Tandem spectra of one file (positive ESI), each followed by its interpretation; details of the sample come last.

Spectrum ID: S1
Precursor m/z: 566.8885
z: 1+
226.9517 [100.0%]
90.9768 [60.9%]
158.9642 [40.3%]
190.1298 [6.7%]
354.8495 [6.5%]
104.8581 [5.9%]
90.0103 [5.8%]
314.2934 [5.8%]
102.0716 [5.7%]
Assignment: Likely inorganic or metal-containing ion. tR 745 s.

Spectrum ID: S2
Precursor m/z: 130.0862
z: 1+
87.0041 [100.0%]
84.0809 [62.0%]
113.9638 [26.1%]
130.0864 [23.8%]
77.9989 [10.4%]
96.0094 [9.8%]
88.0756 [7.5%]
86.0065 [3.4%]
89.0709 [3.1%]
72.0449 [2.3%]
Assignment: Ion C6H12NO2+, likely [M+H]+ of C6H11NO2; structure open. Much of the strong signal is not assigned to this ion. tR 639 s.

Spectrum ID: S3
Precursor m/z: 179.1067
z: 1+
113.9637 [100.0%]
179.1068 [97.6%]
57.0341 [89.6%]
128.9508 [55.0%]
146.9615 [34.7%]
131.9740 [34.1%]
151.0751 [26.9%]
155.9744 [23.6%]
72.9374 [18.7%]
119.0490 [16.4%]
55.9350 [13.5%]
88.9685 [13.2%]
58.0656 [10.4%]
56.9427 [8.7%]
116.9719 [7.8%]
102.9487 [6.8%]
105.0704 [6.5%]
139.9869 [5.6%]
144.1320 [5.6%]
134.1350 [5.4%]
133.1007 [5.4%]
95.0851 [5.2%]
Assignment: Ion C11H15O2+, likely [M+H]+ of C11H14O2; structure open. Much of the strong signal is not assigned to this ion. tR 625 s.

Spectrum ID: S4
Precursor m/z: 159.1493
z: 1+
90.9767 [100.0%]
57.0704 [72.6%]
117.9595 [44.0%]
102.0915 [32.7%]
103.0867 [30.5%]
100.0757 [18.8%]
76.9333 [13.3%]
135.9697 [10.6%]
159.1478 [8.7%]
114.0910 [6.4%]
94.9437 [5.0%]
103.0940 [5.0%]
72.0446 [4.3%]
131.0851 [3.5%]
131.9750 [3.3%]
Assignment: The ion is C8H19N2O+. tR 627 s.

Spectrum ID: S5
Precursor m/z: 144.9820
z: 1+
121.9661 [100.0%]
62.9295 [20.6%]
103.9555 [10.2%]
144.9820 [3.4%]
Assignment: Likely inorganic or metal-containing ion. tR 702 s.

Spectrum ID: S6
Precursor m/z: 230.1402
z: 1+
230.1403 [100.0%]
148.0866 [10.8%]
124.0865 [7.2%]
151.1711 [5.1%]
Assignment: Tentative composition C12H16N5+. tR 629 s.
Peaks:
- m/z 124.0865 C6H10N3+ (loss of C6H6N2)
- m/z 148.0866 C8H10N3+ (loss of C4H6N2)
- m/z 230.1403 C12H16N5+ (precursor)

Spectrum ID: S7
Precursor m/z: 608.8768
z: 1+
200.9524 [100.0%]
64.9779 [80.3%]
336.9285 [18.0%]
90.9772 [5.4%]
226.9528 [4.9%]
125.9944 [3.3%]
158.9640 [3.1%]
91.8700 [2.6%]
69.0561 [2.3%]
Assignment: Likely inorganic or metal-containing ion. tR 829 s.

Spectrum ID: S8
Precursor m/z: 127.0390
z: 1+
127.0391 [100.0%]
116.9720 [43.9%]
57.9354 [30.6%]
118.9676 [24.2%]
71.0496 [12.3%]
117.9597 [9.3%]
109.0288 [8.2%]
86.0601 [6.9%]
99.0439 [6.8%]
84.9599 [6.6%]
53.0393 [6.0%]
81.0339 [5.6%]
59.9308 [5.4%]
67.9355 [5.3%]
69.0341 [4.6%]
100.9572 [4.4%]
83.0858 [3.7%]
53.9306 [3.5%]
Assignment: Likely inorganic or metal-containing ion. tR 843 s.

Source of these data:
Acquired on: Q Exactive
Run type: blank
Method: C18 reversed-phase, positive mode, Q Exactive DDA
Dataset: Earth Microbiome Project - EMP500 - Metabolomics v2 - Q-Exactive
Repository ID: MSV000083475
